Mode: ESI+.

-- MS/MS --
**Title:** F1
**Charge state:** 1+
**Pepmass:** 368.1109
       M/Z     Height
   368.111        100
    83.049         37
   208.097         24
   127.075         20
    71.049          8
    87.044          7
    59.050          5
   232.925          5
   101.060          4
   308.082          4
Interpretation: Ion formula probably C18H19NNaO6+. A better scan would help confirm this. Eluted at 2.3 min.
Peak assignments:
  59.050 = C3H7O+
  71.049 = C4H7O+
  83.049 = C5H7O+
  87.044 = C4H7O2+
  101.060 = C5H9O2+
  127.075 = C7H11O2+
  208.097 = C11H14NO3+
  368.111 = C18H19NNaO6+ (precursor)

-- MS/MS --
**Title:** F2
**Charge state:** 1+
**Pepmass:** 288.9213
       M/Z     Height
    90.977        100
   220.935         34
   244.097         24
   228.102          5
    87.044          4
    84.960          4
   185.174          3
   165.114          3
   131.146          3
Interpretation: Likely inorganic or metal-containing ion. Eluted at 2.3 min.

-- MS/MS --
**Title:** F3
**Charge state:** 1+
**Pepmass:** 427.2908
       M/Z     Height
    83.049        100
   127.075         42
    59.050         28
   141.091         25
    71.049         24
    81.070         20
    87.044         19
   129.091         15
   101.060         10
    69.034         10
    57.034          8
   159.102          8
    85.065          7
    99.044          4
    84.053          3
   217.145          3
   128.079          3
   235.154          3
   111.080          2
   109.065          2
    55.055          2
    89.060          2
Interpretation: C20H43O9+; most likely C20H42O9 as [M+H]+. No structure assigned. Eluted at 2.3 min.
Peak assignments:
  57.034 = C3H5O+
  59.050 = C3H7O+
  69.034 = C4H5O+
  71.049 = C4H7O+
  81.070 = C6H9+
  83.049 = C5H7O+
  85.065 = C5H9O+
  87.044 = C4H7O2+
  99.044 = C5H7O2+
  101.060 = C5H9O2+
  127.075 = C7H11O2+
  129.091 = C7H13O2+
  141.091 = C8H13O2+
  159.102 = C8H15O3+
Structure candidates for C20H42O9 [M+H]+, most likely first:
  CC(O)COCC(COCC(C)O)(COCC(C)O)COCC(C)OCC(C)O (0.44)
  CC(O)COCC(CO)(COCC(C)OCC(C)O)COCC(C)OCC(C)O (0.18)
  something else (0.38)

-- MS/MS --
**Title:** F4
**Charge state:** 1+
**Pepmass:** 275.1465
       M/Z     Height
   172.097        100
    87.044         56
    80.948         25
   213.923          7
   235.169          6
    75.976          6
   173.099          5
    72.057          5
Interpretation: Ion formula probably C11H24NaO6+. This ion alone may not settle the call. Some main peaks are unassigned, so the spectrum may be mixed. Eluted at 2.4 min.

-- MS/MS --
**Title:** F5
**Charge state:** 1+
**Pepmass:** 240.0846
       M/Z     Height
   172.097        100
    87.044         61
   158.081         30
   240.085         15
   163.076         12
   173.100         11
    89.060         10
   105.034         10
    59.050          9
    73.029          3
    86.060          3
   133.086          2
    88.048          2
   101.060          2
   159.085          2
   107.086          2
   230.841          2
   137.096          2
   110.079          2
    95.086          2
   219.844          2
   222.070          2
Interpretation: C9H15NNaO5+; most likely C9H15NO5 as [M+Na]+. No structure assigned. This ion alone may not settle the call. Eluted at 2.4 min.
Peak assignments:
  59.050 = C3H7O+
  87.044 = C4H7O2+
  89.060 = C4H9O2+
  105.034 = C7H5O+
  158.081 = C7H12NO3+
  172.097 = C8H14NO3+
  240.085 = C9H15NNaO5+ (precursor)

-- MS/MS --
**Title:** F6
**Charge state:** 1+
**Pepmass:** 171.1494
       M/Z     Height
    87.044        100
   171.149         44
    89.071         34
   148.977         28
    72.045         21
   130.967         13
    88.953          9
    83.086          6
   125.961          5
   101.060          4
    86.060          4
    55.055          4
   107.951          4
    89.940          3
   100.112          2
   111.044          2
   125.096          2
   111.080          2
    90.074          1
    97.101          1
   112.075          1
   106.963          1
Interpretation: C9H19N2O+; most likely C9H18N2O as [M+H]+. No structure assigned. Some main peaks are unassigned, so the spectrum may be mixed. Eluted at 2.4 min.

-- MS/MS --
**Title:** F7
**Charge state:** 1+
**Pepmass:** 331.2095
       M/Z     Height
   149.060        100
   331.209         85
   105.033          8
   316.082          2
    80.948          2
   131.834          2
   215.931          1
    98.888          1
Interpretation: Ion formula C15H32NaO6+; adduct and structure open. This ion alone may not settle the call. Eluted at 2.4 min.

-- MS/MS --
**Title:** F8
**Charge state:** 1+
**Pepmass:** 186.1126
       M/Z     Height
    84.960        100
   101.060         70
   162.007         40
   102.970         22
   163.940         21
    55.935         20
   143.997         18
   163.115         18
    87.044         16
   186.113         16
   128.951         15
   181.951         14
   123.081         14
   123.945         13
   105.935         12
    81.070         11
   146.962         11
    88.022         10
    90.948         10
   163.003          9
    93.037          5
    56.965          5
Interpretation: Ion formula probably C9H16NO3+. This spectrum alone may not be enough to confirm it. Some main peaks are unassigned, so the spectrum may be mixed. Eluted at 2.4 min.

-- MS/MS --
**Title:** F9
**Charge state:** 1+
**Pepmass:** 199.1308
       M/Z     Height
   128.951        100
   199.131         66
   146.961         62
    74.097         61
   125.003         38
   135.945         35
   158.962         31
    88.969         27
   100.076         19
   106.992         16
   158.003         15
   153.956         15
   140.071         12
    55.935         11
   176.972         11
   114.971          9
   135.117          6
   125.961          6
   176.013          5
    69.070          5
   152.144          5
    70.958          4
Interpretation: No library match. No formula scored well. By mass alone: 74.097 C4H12N+. Eluted at 2.4 min.

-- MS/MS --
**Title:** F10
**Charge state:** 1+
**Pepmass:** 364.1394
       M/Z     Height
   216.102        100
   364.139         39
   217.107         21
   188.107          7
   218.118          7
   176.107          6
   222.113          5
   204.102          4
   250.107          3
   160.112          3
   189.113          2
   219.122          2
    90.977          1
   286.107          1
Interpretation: Ion formula C18H22NO7+; adduct and structure open. A better scan would help confirm this. Eluted at 2.4 min.
Peak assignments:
  176.107 = C11H14NO+
  188.107 = C12H14NO+
  216.102 = C13H14NO2+
  218.118 = C13H16NO2+
  222.113 = C12H16NO3+
  364.139 = C18H22NO7+ (precursor)

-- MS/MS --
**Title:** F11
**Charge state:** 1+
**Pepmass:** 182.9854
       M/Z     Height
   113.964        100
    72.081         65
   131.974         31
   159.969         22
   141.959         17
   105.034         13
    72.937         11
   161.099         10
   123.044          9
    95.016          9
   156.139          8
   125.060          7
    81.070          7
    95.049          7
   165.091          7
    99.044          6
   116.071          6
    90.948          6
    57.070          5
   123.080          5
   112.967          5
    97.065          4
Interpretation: Reads as iron adduct ion (FeC5H7N2O2+). Eluted at 2.4 min.

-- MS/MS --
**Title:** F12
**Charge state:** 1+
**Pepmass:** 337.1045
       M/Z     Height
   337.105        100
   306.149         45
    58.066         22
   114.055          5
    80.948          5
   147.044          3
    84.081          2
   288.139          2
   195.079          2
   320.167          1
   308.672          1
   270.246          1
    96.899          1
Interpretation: Ion formula probably C18H18NaO5+. A better scan would help confirm this. Eluted at 2.4 min.

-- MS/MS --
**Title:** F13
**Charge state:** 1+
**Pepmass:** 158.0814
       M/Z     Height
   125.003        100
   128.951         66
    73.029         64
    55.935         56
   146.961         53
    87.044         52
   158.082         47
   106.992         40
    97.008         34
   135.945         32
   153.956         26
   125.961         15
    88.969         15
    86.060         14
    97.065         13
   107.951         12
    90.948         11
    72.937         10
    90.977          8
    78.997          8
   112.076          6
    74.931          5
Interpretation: Ion formula probably C7H12NO3+. Some main peaks are unassigned, so the spectrum may be mixed. Eluted at 2.4 min.

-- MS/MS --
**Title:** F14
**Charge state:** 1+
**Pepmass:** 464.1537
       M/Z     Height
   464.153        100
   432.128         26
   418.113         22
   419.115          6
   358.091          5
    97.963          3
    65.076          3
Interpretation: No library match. Ranked ion formulas (unconfirmed): C22H26NO10+, score 0.26. Mass differences fit CH4O to 432.128, C2H6O to 418.113. Eluted at 2.5 min.

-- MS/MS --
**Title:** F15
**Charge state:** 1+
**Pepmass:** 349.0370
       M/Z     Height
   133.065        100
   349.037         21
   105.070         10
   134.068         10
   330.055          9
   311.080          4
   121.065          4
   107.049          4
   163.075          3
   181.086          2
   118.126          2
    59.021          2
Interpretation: [M+K]+ of C12H14N4O4S; best candidate, uncertain: Sulfadimethoxine, COc1cc(NS(=O)(=O)c2ccc(N)cc2)nc(OC)n1. A better scan would help confirm this. Eluted at 2.5 min.
Peak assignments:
  105.070 = C8H9+
  121.065 = C8H9O+
  133.065 = C9H9O+
  349.037 = C12H14KN4O4S+ (precursor)
Structure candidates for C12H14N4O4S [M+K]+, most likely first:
  Sulfadimethoxine, COc1cc(NS(=O)(=O)c2ccc(N)cc2)nc(OC)n1 (0.63)
  something else (0.37)

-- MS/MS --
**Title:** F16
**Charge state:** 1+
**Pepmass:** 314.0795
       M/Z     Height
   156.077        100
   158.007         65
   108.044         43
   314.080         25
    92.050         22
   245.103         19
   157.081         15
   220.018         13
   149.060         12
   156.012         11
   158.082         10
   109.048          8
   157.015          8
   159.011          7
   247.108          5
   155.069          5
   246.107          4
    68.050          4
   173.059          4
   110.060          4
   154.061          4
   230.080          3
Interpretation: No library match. Ranked ion formulas (unconfirmed): C12H16N3O5S+, score 0.14. By mass alone: 158.082 C7H12NO3+, 92.050 C6H6N+. Eluted at 2.5 min.

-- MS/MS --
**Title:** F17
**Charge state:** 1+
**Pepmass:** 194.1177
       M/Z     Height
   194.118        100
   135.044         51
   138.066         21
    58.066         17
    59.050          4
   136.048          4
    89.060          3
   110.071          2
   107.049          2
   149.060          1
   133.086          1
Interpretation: [M]+ of C11H16NO2; a weak lead is (4-carboxyphenyl)methyl-trimethylazanium, C[N+](C)(C)Cc1ccc(C(=O)O)cc1 or something close to it. Eluted at 2.6 min.
Peak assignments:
  58.066 = C3H8N+
  59.050 = C3H7O+
  135.044 = C8H7O2+
  194.118 = C11H16NO2+ (precursor)
Structure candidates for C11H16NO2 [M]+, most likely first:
  (4-carboxyphenyl)methyl-trimethylazanium, C[N+](C)(C)Cc1ccc(C(=O)O)cc1 (0.38)
  (3-carboxyphenyl)methyl-trimethylazanium, C[N+](C)(C)Cc1cccc(C(=O)O)c1 (0.06)
  something else (0.56)

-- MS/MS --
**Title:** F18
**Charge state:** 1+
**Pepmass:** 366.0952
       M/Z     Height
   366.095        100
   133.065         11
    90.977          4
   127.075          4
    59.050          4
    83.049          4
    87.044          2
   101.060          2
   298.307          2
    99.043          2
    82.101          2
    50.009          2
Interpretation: Ion formula probably C18H17NNaO6+. This ion alone may not settle the call. Eluted at 2.6 min.
Peak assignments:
  59.050 = C3H7O+
  83.049 = C5H7O+
  87.044 = C4H7O2+
  99.043 = C5H7O2+
  101.060 = C5H9O2+
  127.075 = C7H11O2+
  133.065 = C9H9O+
  366.095 = C18H17NNaO6+ (precursor)

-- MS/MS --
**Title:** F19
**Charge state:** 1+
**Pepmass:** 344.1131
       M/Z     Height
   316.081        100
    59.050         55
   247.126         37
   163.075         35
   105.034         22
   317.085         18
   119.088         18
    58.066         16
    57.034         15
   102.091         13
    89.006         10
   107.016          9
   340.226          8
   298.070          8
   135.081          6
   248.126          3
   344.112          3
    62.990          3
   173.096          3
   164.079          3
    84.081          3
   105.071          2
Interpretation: Ion formula probably C18H18NO6+. A better scan would help confirm this. Eluted at 2.6 min.
Peak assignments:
  57.034 = C3H5O+
  58.066 = C3H8N+
  59.050 = C3H7O+
  105.034 = C7H5O+
  135.081 = C9H11O+
  163.075 = C10H11O2+
  298.070 = C16H12NO5+
  316.081 = C16H14NO6+
  344.112 = C18H18NO6+ (precursor)

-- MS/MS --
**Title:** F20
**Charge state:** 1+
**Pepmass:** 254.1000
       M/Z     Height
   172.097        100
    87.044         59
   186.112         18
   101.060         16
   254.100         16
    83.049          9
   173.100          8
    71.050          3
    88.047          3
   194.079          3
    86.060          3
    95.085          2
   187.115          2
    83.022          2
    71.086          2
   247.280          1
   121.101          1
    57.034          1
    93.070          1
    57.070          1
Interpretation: [M+Na]+ of C10H17NO5; best candidate, uncertain: 2-[acetyl(2-acetyloxyethyl)amino]ethyl acetate, CC(=O)OCCN(CCOC(C)=O)C(C)=O. Likely class: Carboxylic acids and derivatives. Eluted at 2.6 min.
Peak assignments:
  83.049 = C5H7O+
  87.044 = C4H7O2+
  101.060 = C5H9O2+
  172.097 = C8H14NO3+
  186.112 = C9H16NO3+
  254.100 = C10H17NNaO5+ (precursor)
Structure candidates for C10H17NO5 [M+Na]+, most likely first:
  2-[acetyl(2-acetyloxyethyl)amino]ethyl acetate, CC(=O)OCCN(CCOC(C)=O)C(C)=O (0.64)
  something else (0.36)

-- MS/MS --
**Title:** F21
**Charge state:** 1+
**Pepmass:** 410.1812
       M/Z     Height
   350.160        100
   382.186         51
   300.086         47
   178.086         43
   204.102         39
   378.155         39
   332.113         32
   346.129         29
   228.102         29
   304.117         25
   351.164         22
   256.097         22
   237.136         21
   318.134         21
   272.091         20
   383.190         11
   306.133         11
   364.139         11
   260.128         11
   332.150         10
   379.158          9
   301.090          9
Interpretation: C20H28NO8+; most likely C20H27NO8 as [M+H]+. No structure assigned. Eluted at 2.6 min.
Peak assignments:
  178.086 = C10H12NO2+
  204.102 = C12H14NO2+
  228.102 = C14H14NO2+
  237.136 = C13H19NO3+•
  260.128 = C15H18NO3+
  304.117 = C16H18NO5+
  306.133 = C16H20NO5+
  318.134 = C17H20NO5+
  332.113 = C17H18NO6+
  332.150 = C18H22NO5+
  346.129 = C18H20NO6+
  350.160 = C18H24NO6+
  364.139 = C18H22NO7+
  378.155 = C19H24NO7+
  382.186 = C19H28NO7+

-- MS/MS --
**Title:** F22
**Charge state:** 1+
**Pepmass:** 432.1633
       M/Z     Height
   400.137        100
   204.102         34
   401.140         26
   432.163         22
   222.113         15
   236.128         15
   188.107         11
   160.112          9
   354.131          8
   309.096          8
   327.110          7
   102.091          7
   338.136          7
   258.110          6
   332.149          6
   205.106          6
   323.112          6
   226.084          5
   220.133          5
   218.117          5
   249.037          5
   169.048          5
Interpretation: C20H27NNaO8+; most likely C20H27NO8 as [M+Na]+. No structure assigned. This ion alone may not settle the call. Eluted at 2.6 min.
Peak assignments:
  102.091 = C5H12NO+
  160.112 = C11H14N+
  169.048 = C6H10NaO4+
  188.107 = C12H14NO+
  204.102 = C12H14NO2+
  218.117 = C13H16NO2+
  220.133 = C13H18NO2+
  222.113 = C12H16NO3+
  226.084 = C12H13NNaO2+
  236.128 = C13H18NO3+
  249.037 = C10H10NaO6+
  258.110 = C13H17NNaO3+
  338.136 = C18H21NNaO4+
  354.131 = C18H21NNaO5+
  400.137 = C19H23NNaO7+
  432.163 = C20H27NNaO8+ (precursor)

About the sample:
Species: Homo sapiens
Acquired on: Q Exactive
This injection: run type: standard; method: C18 reverse phase, positive ESI, Q Exactive; extract: ethanol-water (9:1)
Tags: SEED, untargeted metabolomics, fecal
